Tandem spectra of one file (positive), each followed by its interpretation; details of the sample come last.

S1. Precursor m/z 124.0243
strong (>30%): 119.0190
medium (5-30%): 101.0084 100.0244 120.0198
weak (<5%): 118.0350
Likely magnesium adduct ion: MgC4H6NO2+. Confidence 0.91. Retention time: 0.3 min.

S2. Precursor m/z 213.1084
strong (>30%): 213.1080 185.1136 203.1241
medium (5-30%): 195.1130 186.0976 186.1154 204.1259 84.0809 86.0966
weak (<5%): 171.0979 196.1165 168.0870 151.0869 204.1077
Precursor loses HCN to 186.0976, CO to 185.1136. Retention time: 0.3 min.

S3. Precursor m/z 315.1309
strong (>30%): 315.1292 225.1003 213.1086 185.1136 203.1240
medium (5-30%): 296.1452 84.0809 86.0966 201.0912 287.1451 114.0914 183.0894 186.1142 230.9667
Precursor loses C5H8O4 to 183.0894. Low-mass fragments fit 86.0966 C5H12N+, 84.0809 C5H10N+. Often a marker: 86.0966 (leucine or isoleucine immonium), 84.0809 (lysine or pipecolate immonium); isomers are possible. Retention time: 0.3 min.

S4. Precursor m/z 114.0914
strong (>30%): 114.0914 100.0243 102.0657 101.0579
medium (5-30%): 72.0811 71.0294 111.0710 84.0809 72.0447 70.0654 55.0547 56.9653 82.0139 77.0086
Likely formula C6H11NO ([M+H]+, ion C6H12NO+). Much of the strong signal is not assigned to this ion. Retention time: 0.3 min.

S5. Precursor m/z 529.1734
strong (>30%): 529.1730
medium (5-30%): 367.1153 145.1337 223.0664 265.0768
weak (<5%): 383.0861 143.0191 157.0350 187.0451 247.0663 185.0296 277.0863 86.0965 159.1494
Low-mass fragments fit 159.1494 C8H19N2O+, 86.0965 C5H12N+. Retention time: 0.3 min.

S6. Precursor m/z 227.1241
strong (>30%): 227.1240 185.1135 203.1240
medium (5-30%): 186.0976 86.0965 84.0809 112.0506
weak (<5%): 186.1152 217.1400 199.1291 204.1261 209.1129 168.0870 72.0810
Precursor loses CO to 199.1291, C2H2O to 185.1135. Retention time: 0.3 min.

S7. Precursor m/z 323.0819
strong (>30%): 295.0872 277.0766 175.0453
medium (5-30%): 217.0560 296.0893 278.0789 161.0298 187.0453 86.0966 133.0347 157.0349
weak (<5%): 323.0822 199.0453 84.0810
Precursor loses CO to 295.0872, CH2O2 to 277.0766. Low-mass fragments fit 86.0966 C5H12N+. Candidate ion formulas, none certain: C9H15N4O9+ 0.17. Retention time: 0.3 min.

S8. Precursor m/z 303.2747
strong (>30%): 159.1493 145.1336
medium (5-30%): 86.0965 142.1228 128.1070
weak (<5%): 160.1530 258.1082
Low-mass fragments fit 86.0965 C5H12N+. Candidate ion formulas, none certain: C15H35N4O2+ 0.48. Retention time: 0.4 min.

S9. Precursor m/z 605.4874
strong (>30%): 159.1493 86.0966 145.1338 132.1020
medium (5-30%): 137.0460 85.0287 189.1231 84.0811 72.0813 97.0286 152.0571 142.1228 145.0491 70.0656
Low-mass fragments fit 145.1338 C7H17N2O+, 142.1228 C8H16NO+, 86.0966 C5H12N+, 85.0287 C4H5O2+, 84.0811 C5H10N+, 72.0813 C4H10N+, 70.0656 C4H8N+. Often a marker: 86.0966 (leucine or isoleucine immonium), 84.0811 (lysine or pipecolate immonium); isomers are possible. Candidate ion formulas, none certain: C36H65N2O5+ 0.31. Retention time: 0.4 min.

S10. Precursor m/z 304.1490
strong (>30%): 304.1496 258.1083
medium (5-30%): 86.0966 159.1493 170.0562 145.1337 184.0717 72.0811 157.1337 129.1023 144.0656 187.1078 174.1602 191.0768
Precursor loses C2H6O to 258.1083. Candidate ion formulas, none certain: C12H22N3O6+ 0.76. Top candidate: [M+H]+ of C12H21N3O6. If C12H22N3O6+: assigned ions: 258.1083 C10H16N3O5+, 187.1078 C8H15N2O3+, 184.0717 C7H10N3O3+, 174.1602 C8H20N3O+, 170.0562 C6H8N3O3+, 159.1493 C8H19N2O+, 157.1337 C8H17N2O+, 145.1337 C7H17N2O+, 144.0656 C6H10NO3+, 129.1023 C6H13N2O+, 86.0966 C5H12N+, 72.0811 C4H10N+. Retention time: 0.4 min.

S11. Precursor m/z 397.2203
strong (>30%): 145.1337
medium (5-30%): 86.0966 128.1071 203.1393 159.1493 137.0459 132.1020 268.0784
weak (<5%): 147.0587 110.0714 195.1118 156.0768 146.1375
Low-mass fragments fit 86.0966 C5H12N+. Often a marker: 86.0966 (leucine or isoleucine immonium); isomers are possible. Retention time: 0.4 min.

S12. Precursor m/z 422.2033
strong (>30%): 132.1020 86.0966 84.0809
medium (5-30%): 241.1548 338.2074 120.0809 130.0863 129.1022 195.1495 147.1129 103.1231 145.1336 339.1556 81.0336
Low-mass fragments fit 147.1129 C6H15N2O2+, 120.0809 C8H10N+, 103.1231 C5H15N2+, 86.0966 C5H12N+, 84.0809 C5H10N+. Often a marker: 86.0966 (leucine or isoleucine immonium), 84.0809 (lysine or pipecolate immonium); isomers are possible. Candidate ion formulas, none certain: C19H28N5O6+ 0.11. Retention time: 0.4 min.

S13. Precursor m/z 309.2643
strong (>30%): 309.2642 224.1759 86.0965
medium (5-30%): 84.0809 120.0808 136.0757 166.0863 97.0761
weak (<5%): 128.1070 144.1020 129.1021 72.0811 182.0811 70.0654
Low-mass fragments fit 120.0808 C8H10N+, 97.0761 C5H9N2+, 86.0965 C5H12N+, 84.0809 C5H10N+, 72.0811 C4H10N+, 70.0654 C4H8N+. Often a marker: 120.0808 (phenylalanine immonium), 86.0965 (leucine or isoleucine immonium), 84.0809 (lysine or pipecolate immonium); isomers are possible. Retention time: 0.5 min.

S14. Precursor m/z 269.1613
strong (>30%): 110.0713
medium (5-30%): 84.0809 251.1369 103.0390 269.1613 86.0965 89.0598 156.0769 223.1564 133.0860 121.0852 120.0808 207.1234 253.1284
Likely Histidinyl-Isoleucine, CCC(C)C(NC(=O)C(N)Cc1c[nH]cn1)C(=O)O or a close isomer (C12H20N4O3, [M+H]+). Likely class: Carboxylic acids and derivatives. Confidence 0.72. Retention time: 0.5 min.
Candidates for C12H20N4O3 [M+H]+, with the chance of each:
  Histidinyl-Isoleucine, CCC(C)C(NC(=O)C(N)Cc1c[nH]cn1)C(=O)O, p=0.16
  Histidinyl-Leucine, CC(C)CC(NC(=O)C(N)Cc1c[nH]cn1)C(=O)O, p=0.13
  something else, p=0.71
Annotated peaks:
  269.1613 C12H21N4O3+ (precursor)
  253.1284 C11H17N4O3+
  223.1564 C11H19N4O+
  207.1234 C10H15N4O+
  156.0769 C6H10N3O2+
  121.0852 C5H13O3+
  120.0808 C8H10N+
  110.0713 C5H8N3+
  103.0390 C4H7O3+
  86.0965 C5H12N+
  84.0809 C5H10N+

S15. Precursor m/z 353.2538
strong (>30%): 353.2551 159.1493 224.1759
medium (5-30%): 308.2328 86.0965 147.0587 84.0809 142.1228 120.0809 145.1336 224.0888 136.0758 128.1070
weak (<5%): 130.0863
Precursor loses CH3NO to 308.2328. Low-mass fragments fit 120.0809 C8H10N+, 86.0965 C5H12N+, 84.0809 C5H10N+. Often a marker: 120.0809 (phenylalanine immonium), 86.0965 (leucine or isoleucine immonium), 84.0809 (lysine or pipecolate immonium); isomers are possible. Candidate ion formulas, none certain: C18H33N4O3+ 0.25. Retention time: 0.5 min.

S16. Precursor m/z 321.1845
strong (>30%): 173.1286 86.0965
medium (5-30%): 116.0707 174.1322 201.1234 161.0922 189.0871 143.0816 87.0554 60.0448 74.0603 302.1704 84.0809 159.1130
Candidate ion formulas, none certain: C14H29N2O4S+ 0.78. Top candidate: [M+H]+ of C14H28N2O4S. If C14H29N2O4S+: main product ions: 201.1234 C9H17N2O3+, 189.0871 C7H13N2O4+, 173.1286 C8H17N2O2+, 161.0922 C6H13N2O3+, 159.1130 C7H15N2O2+, 143.0816 C6H11N2O2+, 116.0707 C5H10NO2+, 87.0554 C3H7N2O+, 86.0965 C5H12N+, 84.0809 C5H10N+, 74.0603 C3H8NO+, 60.0448 C2H6NO+. Retention time: 0.6 min.

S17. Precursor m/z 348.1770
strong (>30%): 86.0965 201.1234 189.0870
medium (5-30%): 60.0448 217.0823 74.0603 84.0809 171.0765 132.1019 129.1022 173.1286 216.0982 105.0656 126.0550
Likely formula C14H25N3O7 ([M+H]+, ion C14H26N3O7+). This scan alone may not settle the call. Confidence 0.82. Retention time: 0.6 min.
Candidates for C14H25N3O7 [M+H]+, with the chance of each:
  Leu-Ser-Glu, CC(C)CC(N)C(=O)NC(CO)C(=O)NC(CCC(=O)O)C(=O)O, p=0.12
  something else, p=0.88
Annotated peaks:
  217.0823 C8H13N2O5+
  216.0982 C8H14N3O4+
  201.1234 C9H17N2O3+
  189.0870 C7H13N2O4+
  173.1286 C8H17N2O2+
  171.0765 C7H11N2O3+
  132.1019 C6H14NO2+
  129.1022 C6H13N2O+
  126.0550 C6H8NO2+
  105.0656 C3H9N2O2+
  86.0965 C5H12N+
  84.0809 C5H10N+
  74.0603 C3H8NO+
  60.0448 C2H6NO+

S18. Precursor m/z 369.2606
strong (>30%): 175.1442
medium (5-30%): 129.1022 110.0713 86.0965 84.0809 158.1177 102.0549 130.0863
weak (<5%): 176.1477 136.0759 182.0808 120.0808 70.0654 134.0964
Low-mass fragments fit 102.0549 C4H8NO2+, 86.0965 C5H12N+, 84.0809 C5H10N+. Retention time: 0.6 min.

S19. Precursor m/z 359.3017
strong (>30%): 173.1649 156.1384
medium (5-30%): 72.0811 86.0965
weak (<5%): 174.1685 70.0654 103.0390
Candidate ion formulas, none certain: C18H39N4O3+ 0.58. Top candidate: [M+H]+ of C18H38N4O3. If C18H39N4O3+: fragment formulas: 173.1649 C9H21N2O+, 156.1384 C9H18NO+, 86.0965 C5H12N+, 72.0811 C4H10N+. Retention time: 0.6 min.

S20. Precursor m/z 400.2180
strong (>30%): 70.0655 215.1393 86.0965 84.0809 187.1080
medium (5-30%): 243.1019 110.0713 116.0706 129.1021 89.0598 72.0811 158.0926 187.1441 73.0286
Tentative composition C16H34NO10+. Another ion of the same compound would help confirm this. Confidence 0.80. Retention time: 0.6 min.
Annotated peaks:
  116.0706 C5H10NO2+
  89.0598 C4H9O2+
  86.0965 C5H12N+
  84.0809 C5H10N+
  73.0286 C3H5O2+
  72.0811 C4H10N+
  70.0655 C4H8N+

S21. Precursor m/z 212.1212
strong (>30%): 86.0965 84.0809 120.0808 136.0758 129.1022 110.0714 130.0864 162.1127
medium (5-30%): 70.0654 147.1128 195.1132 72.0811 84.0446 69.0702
Tentative composition C10H18N3S+. Retention time: 0.6 min.

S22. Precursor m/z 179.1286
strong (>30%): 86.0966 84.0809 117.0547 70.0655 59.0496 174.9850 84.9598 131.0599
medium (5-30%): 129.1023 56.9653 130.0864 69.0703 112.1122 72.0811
Low-mass fragments fit 112.1122 C7H14N+, 86.0966 C5H12N+, 84.0809 C5H10N+, 72.0811 C4H10N+, 70.0655 C4H8N+, 59.0496 C3H7O+. Often a marker: 86.0966 (leucine or isoleucine immonium), 84.0809 (lysine or pipecolate immonium), 70.0655 (proline immonium); isomers are possible. Retention time: 0.7 min.

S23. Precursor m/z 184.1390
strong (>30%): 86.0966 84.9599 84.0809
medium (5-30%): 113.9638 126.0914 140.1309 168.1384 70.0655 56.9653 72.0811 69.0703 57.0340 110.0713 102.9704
Unknown. Retention time: 0.7 min.

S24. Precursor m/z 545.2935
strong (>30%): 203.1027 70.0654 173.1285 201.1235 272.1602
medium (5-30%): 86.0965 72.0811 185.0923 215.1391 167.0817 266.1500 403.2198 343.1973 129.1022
Likely formula C23H40N6O9 ([M+H]+, ion C23H41N6O9+). Confidence 0.83. Retention time: 0.7 min.
Candidates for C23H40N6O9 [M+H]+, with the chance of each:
  CC(NC(=O)C(NC(=O)C(N)C(C)O)C(C)C)C(=O)NC(C)C(=O)N1CCCC1C(=O)NC(CO)C(=O)O, p=0.46
  something else, p=0.54
Annotated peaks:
  403.2198 C17H31N4O7+
  272.1602 C12H22N3O4+
  266.1500 C13H20N3O3+
  215.1391 C10H19N2O3+
  203.1027 C8H15N2O4+
  201.1235 C9H17N2O3+
  185.0923 C8H13N2O3+
  173.1285 C8H17N2O2+
  167.0817 C8H11N2O2+
  129.1022 C6H13N2O+
  86.0965 C5H12N+
  72.0811 C4H10N+
  70.0654 C4H8N+

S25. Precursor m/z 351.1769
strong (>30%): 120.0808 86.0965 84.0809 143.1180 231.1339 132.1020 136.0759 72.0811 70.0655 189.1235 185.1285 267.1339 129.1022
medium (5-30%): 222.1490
Likely formula C14H26N2O8 ([M+H]+, ion C14H27N2O8+). Likely class: Carboxylic acids and derivatives. This scan alone may not settle the call. Confidence 0.83. Retention time: 0.7 min.
Annotated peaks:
  267.1339 C13H19N2O4+
  231.1339 C10H19N2O4+
  222.1490 C13H20NO2+
  189.1235 C8H17N2O3+
  185.1285 C9H17N2O2+
  143.1180 C7H15N2O+
  136.0759 C8H10NO+
  132.1020 C6H14NO2+
  129.1022 C6H13N2O+
  120.0808 C8H10N+
  86.0965 C5H12N+
  84.0809 C5H10N+
  72.0811 C4H10N+
  70.0655 C4H8N+

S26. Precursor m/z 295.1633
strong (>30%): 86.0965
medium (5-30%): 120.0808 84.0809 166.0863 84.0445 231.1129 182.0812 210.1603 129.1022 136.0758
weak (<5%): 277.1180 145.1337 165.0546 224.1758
Tentatively H-Leu-Tyr-OH, CC(C)CC(N)C(=O)NC(Cc1ccc(O)cc1)C(=O)O or a related isomer (C15H22N2O4, [M+H]+). Likely class: Carboxylic acids and derivatives. Confidence 0.54. Retention time: 0.8 min.
Candidates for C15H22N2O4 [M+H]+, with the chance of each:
  H-Leu-Tyr-OH, CC(C)CC(N)C(=O)NC(Cc1ccc(O)cc1)C(=O)O, p=0.54
  Ile-Tyr, CCC(C)C(N)C(=O)NC(Cc1ccc(O)cc1)C(=O)O, p=0.11
  something else, p=0.35
Annotated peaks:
  231.1129 C13H15N2O2+
  182.0812 C9H12NO3+
  166.0863 C9H12NO2+
  145.1337 C7H17N2O+
  136.0758 C8H10NO+
  129.1022 C6H13N2O+
  120.0808 C8H10N+
  86.0965 C5H12N+
  84.0809 C5H10N+
  84.0445 C4H6NO+

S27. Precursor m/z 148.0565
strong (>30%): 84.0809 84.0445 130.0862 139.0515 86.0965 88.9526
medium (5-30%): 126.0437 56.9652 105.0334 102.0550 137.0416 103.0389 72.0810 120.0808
No confident match or formula. Retention time: 0.8 min.

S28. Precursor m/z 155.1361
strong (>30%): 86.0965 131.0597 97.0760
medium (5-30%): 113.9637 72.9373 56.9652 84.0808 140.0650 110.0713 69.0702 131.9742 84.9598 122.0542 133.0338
No confident match or formula. Retention time: 0.8 min.

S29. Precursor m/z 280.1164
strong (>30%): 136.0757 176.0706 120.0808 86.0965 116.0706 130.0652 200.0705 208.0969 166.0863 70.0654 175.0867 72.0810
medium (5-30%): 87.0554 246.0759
Tentative composition C14H18NO5+. Confidence 0.77. Retention time: 0.8 min.
Annotated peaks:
  246.0759 C13H12NO4+
  208.0969 C11H14NO3+
  200.0705 C12H10NO2+
  176.0706 C10H10NO2+
  166.0863 C9H12NO2+
  136.0757 C8H10NO+
  130.0652 C9H8N+
  120.0808 C8H10N+
  116.0706 C5H10NO2+
  86.0965 C5H12N+
  72.0810 C4H10N+
  70.0654 C4H8N+

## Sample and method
Source: Homo sapiens
Acquired on: Q Exactive
Study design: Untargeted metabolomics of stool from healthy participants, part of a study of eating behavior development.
Sample: method: C18 RP-UHPLC, Q Exactive, positive mode; extract: ethanol-water (9:1); material: stool; clinical group: healthy
Project: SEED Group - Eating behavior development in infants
Keywords: Metabolomics
